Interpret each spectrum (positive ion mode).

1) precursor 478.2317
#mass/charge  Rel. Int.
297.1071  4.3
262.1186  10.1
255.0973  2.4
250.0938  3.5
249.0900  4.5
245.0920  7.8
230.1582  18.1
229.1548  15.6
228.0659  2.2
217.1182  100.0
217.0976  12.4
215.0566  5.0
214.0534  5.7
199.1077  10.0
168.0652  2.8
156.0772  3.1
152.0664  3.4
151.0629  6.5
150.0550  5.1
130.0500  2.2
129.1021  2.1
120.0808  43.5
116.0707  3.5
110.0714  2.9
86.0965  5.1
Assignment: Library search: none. No confident formula. By mass alone: 120.0808 C8H10N+, 86.0965 C5H12N+. It comes off at 1.5 min.

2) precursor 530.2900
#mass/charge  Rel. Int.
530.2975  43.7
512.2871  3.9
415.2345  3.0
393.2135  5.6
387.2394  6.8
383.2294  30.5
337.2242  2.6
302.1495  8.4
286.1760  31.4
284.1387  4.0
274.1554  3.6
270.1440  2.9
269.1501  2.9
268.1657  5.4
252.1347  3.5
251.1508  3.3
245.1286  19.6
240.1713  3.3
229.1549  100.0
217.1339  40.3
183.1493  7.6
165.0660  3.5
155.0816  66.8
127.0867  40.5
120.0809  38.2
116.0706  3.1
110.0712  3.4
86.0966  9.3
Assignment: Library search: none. Formula candidates: C25H44N3O7S+ 0.10. By mass alone: 120.0809 C8H10N+, 86.0966 C5H12N+. It comes off at 2.7 min.

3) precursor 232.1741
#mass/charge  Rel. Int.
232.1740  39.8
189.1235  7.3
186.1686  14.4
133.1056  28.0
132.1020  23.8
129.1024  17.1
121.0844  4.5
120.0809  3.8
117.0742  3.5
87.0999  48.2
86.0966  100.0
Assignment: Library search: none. No confident formula. Precursor loses CH2O2 to 186.1686. By mass alone: 86.0966 C5H12N+. It comes off at 1.1 min.

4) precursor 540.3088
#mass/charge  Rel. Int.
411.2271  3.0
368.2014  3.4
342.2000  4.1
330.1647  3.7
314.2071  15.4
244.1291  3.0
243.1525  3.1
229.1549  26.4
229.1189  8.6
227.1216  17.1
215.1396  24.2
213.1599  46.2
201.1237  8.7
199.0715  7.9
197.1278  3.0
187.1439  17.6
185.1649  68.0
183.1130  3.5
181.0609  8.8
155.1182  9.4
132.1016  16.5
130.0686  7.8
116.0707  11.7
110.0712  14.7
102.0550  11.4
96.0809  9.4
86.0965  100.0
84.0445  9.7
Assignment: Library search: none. No confident formula. By mass alone: 155.1182 C8H15N2O+, 116.0707 C5H10NO2+, 110.0712 C5H8N3+, 102.0550 C4H8NO2+, 96.0809 C6H10N+, 86.0965 C5H12N+, 84.0445 C4H6NO+. It comes off at 2.7 min.

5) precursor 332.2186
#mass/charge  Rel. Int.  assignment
314.2078  2.2
225.0978  5.4
219.1342  42.5  C9H19N2O4+
201.1234  33.9  C9H17N2O3+
183.1130  4.6  C9H15N2O2+
173.1286  47.7  C8H17N2O2+
155.1177  6.3  C8H15N2O+
132.1019  20.6  C6H14NO2+
128.1072  3.0
125.1074  5.8  C7H13N2+
116.0705  12.7  C5H10NO2+
86.0966  100.0  C5H12N+
Assignment: [M+H]+ of C15H29N3O5; a weak lead is Leu-Ser-Ile, CCC(C)C(NC(=O)C(CO)NC(=O)C(N)CC(C)C)C(=O)O or something close to it. It comes off at 2.3 min.
Ranked candidates for C15H29N3O5 [M+H]+: 0.11 Ile-Ser-Ile, CCC(C)C(N)C(=O)NC(CO)C(=O)NC(C(=O)O)C(C)CC; 0.06 Leu-Ser-Leu, CC(C)CC(N)C(=O)NC(CO)C(=O)NC(CC(C)C)C(=O)O; 0.04 Ile-Ser-Leu, CCC(C)C(N)C(=O)NC(CO)C(=O)NC(CC(C)C)C(=O)O; 0.04 Leu-Ser-Ile, CCC(C)C(NC(=O)C(CO)NC(=O)C(N)CC(C)C)C(=O)O; 0.75 not listed

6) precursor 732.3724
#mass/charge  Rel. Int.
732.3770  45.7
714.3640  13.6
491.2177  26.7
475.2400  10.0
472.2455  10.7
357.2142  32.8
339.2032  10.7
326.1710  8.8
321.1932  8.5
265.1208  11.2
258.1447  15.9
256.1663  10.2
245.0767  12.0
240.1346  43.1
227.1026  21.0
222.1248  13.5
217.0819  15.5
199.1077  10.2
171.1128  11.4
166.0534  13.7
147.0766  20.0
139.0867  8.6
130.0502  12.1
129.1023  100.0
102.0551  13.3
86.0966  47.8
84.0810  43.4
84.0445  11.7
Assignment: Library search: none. Formula candidates: C37H54N3O12+ 0.15. Precursor loses H2O to 714.3640. By mass alone: 147.0766 C5H11N2O3+, 139.0867 C7H11N2O+, 130.0502 C5H8NO3+, 102.0551 C4H8NO2+, 86.0966 C5H12N+, 84.0810 C5H10N+, 84.0445 C4H6NO+. It comes off at 1.8 min.

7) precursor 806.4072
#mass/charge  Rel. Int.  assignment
560.2703  2.9
489.2349  15.5  C24H33N4O7+
392.1835  2.6
388.9936  2.3
344.1820  3.7
247.1439  4.3  C14H19N2O2+
245.1125  100.0  C10H17N2O5+
244.1301  2.5
229.1549  13.8  C11H21N2O3+
226.1192  3.2
219.1488  13.1  C13H19N2O+
217.1341  22.7  C13H17N2O+
213.0880  3.6
169.0972  8.2  C8H13N2O2+
141.1025  4.6  C7H13N2O+
120.0808  33.5  C8H10N+
118.0866  17.7  C5H12NO2+
115.0866  2.7
110.0714  3.2
86.0966  2.8
Assignment: [M+H]+ of C41H55N7O10; a weak lead is CC(NC(=O)C(NC(=O)C(N)Cc1ccccc1)C(C)C)C(=O)N1CCCC1C(=O)NC(Cc1ccccc1)C(=O)N1CCCC1C(=O)NC(CCC(=O)O)C(=O)O or something close to it. Likely class: Carboxylic acids and derivatives. It comes off at 2.8 min.
Ranked candidates for C41H55N7O10 [M+H]+: 0.24 CC(NC(=O)C(NC(=O)C(N)Cc1ccccc1)C(C)C)C(=O)N1CCCC1C(=O)NC(Cc1ccccc1)C(=O)N1CCCC1C(=O)NC(CCC(=O)O)C(=O)O; 0.76 not listed

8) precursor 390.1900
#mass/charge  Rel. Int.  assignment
354.1662  2.6
259.0923  13.0  C10H15N2O6+
243.1341  17.7  C11H19N2O4+
241.0822  33.9  C10H13N2O5+
231.0977  27.0  C9H15N2O5+
213.0872  26.5  C9H13N2O4+
197.1284  15.3  C10H17N2O2+
195.0766  32.3  C9H11N2O3+
186.0762  2.4
168.0657  7.9  C8H10NO3+
167.0817  21.8  C8H11N2O2+
147.0763  2.1
132.1020  100.0  C6H14NO2+
130.0500  9.3  C5H8NO3+
129.0660  16.4  C5H9N2O2+
128.1071  2.0
102.0551  37.6  C4H8NO2+
86.0966  92.1  C5H12N+
84.0446  83.6  C4H6NO+
Assignment: [M+H]+ of C16H27N3O8; a weak lead is Glu-Glu-Leu, CC(C)CC(NC(=O)C(CCC(=O)O)NC(=O)C(N)CCC(=O)O)C(=O)O or something close to it. It comes off at 1.3 min.
Ranked candidates for C16H27N3O8 [M+H]+: 0.34 Glu-Glu-Leu, CC(C)CC(NC(=O)C(CCC(=O)O)NC(=O)C(N)CCC(=O)O)C(=O)O; 0.10 Glu-Glu-Ile, CCC(C)C(NC(=O)C(CCC(=O)O)NC(=O)C(N)CCC(=O)O)C(=O)O; 0.56 not listed

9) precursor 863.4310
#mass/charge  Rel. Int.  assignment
863.4250  18.7  C43H59N8O11+ (precursor)
765.8314  5.9
641.3358  8.3
548.2721  18.8  C26H38N5O8+
535.3116  6.5
473.2385  6.2
326.1716  42.6
298.1494  5.4  C11H24NO8+
247.1449  6.2  C14H19N2O2+
245.1287  22.7  C14H17N2O2+
239.1103  5.2
229.1551  9.7  C11H21N2O3+
227.1028  100.0  C10H15N2O4+
223.1073  7.8  C11H15N2O3+
217.1334  20.8  C13H17N2O+
199.1078  35.6  C9H15N2O3+
171.9522  4.1
169.0973  27.0  C8H13N2O2+
141.1028  35.6  C7H13N2O+
120.0809  55.5  C8H10N+
84.0444  5.1  C4H6NO+
Assignment: Ion C43H59N8O11+, likely [M+H]+ of C43H58N8O11; structure open. It comes off at 3.1 min.

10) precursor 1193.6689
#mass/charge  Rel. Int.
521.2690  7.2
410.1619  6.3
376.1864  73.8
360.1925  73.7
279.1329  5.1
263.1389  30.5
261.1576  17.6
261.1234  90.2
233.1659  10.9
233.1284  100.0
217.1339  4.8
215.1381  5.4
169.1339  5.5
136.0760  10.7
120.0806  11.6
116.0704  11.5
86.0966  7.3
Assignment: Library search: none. No confident formula. By mass alone: 169.1339 C9H17N2O+, 136.0760 C8H10NO+, 120.0806 C8H10N+, 116.0704 C5H10NO2+, 86.0966 C5H12N+. It comes off at 2.7 min.

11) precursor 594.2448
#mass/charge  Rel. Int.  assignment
594.2528  13.5
523.2181  4.2
463.1487  10.1  C17H27N4O9S+
399.1509  3.8
376.1715  4.7  C15H26N3O8+
358.1612  5.2  C15H24N3O7+
348.1227  9.2  C13H22N3O6S+
316.1501  12.6  C13H22N3O6+
284.1243  8.8  C12H18N3O5+
277.0849  5.0
256.1298  3.9
247.0750  7.7
245.0772  3.7
227.0667  3.8
219.0801  42.4
202.0533  23.4  C8H12NO3S+
201.1232  10.5  C9H17N2O3+
173.1285  26.1  C8H17N2O2+
171.0765  11.1  C7H11N2O3+
155.0816  15.3  C7H11N2O2+
148.0604  7.8  C5H10NO4+
138.0550  100.0  C7H8NO2+
132.1019  14.6  C6H14NO2+
127.0866  7.4  C6H11N2O+
104.0528  4.5  C4H10NS+
101.0710  3.9
86.0966  13.5  C5H12N+
84.0446  4.9  C4H6NO+
Assignment: Ion C23H40N5O11S+, likely [M+H]+ of C23H39N5O11S; structure open. A better scan would help confirm this. It comes off at 1.5 min.

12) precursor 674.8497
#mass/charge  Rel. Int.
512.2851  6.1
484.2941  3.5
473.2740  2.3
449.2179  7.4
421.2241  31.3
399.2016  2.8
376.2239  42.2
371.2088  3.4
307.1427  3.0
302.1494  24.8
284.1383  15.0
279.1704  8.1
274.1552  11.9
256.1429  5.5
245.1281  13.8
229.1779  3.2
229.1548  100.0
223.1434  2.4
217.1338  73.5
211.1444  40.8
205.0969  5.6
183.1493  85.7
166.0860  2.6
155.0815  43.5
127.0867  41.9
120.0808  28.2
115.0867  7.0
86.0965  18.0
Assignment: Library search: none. No confident formula. By mass alone: 120.0808 C8H10N+, 115.0867 C5H11N2O+, 86.0965 C5H12N+. It comes off at 3.3 min.

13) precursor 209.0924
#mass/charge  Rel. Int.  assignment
209.0926  57.7  C10H13N2O3+ (precursor)
192.0656  22.5  C10H10NO3+
191.1180  48.1
181.0972  100.0  C9H13N2O2+
174.0551  18.1  C10H8NO2+
164.0706  3.8
163.0866  4.0
153.1024  3.1
150.0551  13.8  C8H8NO2+
149.1075  28.0
146.0601  30.7  C9H8NO+
138.0914  17.1  C8H12NO+
136.0757  18.6  C8H10NO+ (*CC(=O)c1ccccc1N)
132.0440  2.5
125.0709  5.9  C6H9N2O+
123.0918  5.3  C7H11N2+
121.0648  40.4  C8H9O+
120.0809  3.5
120.0445  10.7  C7H6NO+ (*C(=O)c1ccccc1N)
118.0651  6.5  C8H8N+
104.0495  2.0
99.0078  4.9  C4H3O3+
94.0652  39.5  C6H8N+ (*c1ccccc1N)
87.0442  3.4
86.0966  2.9
84.0810  2.3
84.0446  49.8  C4H6NO+
Assignment: Likely Kynurenine, Nc1ccccc1C(=O)CC(N)C(=O)O (C10H12N2O3, [M+H]+). It comes off at 0.6 min.
Ranked candidates for C10H12N2O3 [M+H]+: 0.83 Kynurenine, Nc1ccccc1C(=O)CC(N)C(=O)O; 0.17 not listed

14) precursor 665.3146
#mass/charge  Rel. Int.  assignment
665.3131  10.2  C30H45N6O11+ (precursor)
463.2191  15.1
435.2245  21.4
418.1948  5.0  C16H28N5O8+
417.2134  7.3
366.1664  14.8  C17H24N3O6+
350.1347  24.3  C16H20N3O6+
347.1603  9.4
305.1133  11.4
300.1552  14.5  C13H22N3O5+
277.1541  5.8  C15H21N2O3+
272.1601  4.6  C12H22N3O4+
261.1238  6.1  C14H17N2O3+
254.1506  3.7
249.1602  9.6  C14H21N2O2+
233.1283  4.8  C13H17N2O2+
229.1185  26.6  C10H17N2O4+
207.1126  3.6
204.1385  11.5  C13H18NO+
203.1027  100.0  C8H15N2O4+
201.1223  3.7
187.0714  5.8  C7H11N2O4+
185.0913  3.5
183.1127  4.5  C9H15N2O2+
159.0766  15.6  C6H11N2O3+
141.0656  5.2  C6H9N2O2+
136.0758  74.6  C8H10NO+
86.0966  41.4  C5H12N+
Assignment: Ion C30H45N6O11+, likely [M+H]+ of C30H44N6O11; structure open. It comes off at 1.8 min.

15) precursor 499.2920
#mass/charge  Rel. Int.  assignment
499.2919  40.1  C27H39N4O5+ (precursor)
402.2389  19.6  C22H32N3O4+
325.1283  7.4  C17H17N4O3+
271.1442  40.9  C16H19N2O2+
255.1703  3.8
243.1494  100.0  C15H19N2O+
229.1548  21.9  C11H21N2O3+
215.1546  7.6  C14H19N2+
215.1367  2.0
146.0965  81.0  C10H12N+
96.0808  39.3  C6H10N+
86.0965  2.1
Assignment: Ion C27H39N4O5+, likely [M+H]+ of C27H38N4O5; structure open. It comes off at 3.0 min.

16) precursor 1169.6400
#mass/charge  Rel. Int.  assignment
585.3244  9.4
344.1819  100.0
326.1704  2.3
247.1289  3.4
242.1500  6.8  C11H20N3O3+
229.1184  11.2  C10H17N2O4+
227.1028  34.2  C10H15N2O4+
225.1238  2.5
208.0958  2.5
199.1077  20.4  C9H15N2O3+
183.1132  3.1
131.1179  6.9  C6H15N2O+
86.0966  15.0  C5H12N+
Assignment: Best ion formula, uncertain: C52H89N12O18+. It comes off at 2.0 min.

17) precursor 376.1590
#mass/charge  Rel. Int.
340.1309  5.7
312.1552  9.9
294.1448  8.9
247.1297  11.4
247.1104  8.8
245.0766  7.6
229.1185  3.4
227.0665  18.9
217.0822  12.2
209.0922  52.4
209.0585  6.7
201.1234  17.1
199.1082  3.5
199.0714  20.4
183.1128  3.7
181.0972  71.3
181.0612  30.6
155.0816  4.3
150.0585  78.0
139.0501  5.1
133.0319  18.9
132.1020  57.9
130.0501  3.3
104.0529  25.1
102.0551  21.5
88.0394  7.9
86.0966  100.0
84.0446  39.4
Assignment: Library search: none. No confident formula. By mass alone: 139.0501 C6H7N2O2+, 102.0551 C4H8NO2+, 88.0394 C3H6NO2+, 86.0966 C5H12N+, 84.0446 C4H6NO+. It comes off at 0.8 min.

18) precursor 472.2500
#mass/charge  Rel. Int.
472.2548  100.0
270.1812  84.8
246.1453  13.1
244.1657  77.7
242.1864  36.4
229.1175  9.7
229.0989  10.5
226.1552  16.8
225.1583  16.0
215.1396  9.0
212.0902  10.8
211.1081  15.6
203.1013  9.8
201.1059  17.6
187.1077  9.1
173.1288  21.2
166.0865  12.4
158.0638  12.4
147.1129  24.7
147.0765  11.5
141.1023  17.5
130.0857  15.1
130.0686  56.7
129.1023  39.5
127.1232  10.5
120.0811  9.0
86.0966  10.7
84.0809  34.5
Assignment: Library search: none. No confident formula. By mass alone: 147.1129 C6H15N2O2+, 147.0765 C5H11N2O3+, 127.1232 C7H15N2+, 120.0811 C8H10N+, 86.0966 C5H12N+, 84.0809 C5H10N+. It comes off at 0.6 min.

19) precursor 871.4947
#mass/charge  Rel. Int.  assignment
659.3415  9.0
588.3033  30.4  C29H42N5O8+
528.3177  6.2
500.3246  5.4
491.2502  5.7
471.2243  3.3
386.2446  4.1  C22H32N3O3+
344.1820  100.0
326.1720  6.3
316.1658  5.8  C17H22N3O3+
296.1602  3.3
288.1699  4.2  C16H22N3O2+
287.2124  4.9  C18H27N2O+
284.1966  5.8  C14H26N3O3+
247.1291  6.6
245.1307  20.3
229.1184  25.4  C10H17N2O4+
227.1029  74.4  C10H15N2O4+
217.1338  46.7  C13H17N2O+
213.1599  18.2  C11H21N2O2+
199.1078  50.0  C9H15N2O3+
185.1650  19.6  C10H21N2O+
183.1492  5.5  C10H19N2O+
183.1135  6.1  C9H15N2O2+
169.0972  18.8  C8H13N2O2+
141.1023  14.2  C7H13N2O+
120.0808  20.1  C8H10N+
86.0966  28.6  C5H12N+
Assignment: Ion C43H67N8O11+, likely [M+H]+ of C43H66N8O11; structure open. It comes off at 3.0 min.

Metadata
Organism: Bacillus cereus
Instrument: Q Exactive
Preparation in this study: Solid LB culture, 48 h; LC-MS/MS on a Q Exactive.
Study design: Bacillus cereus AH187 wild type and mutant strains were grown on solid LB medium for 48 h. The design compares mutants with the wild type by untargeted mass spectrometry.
Time: 48 h
Medium: LB agar
Strain: AH187
Dataset: Baccereus
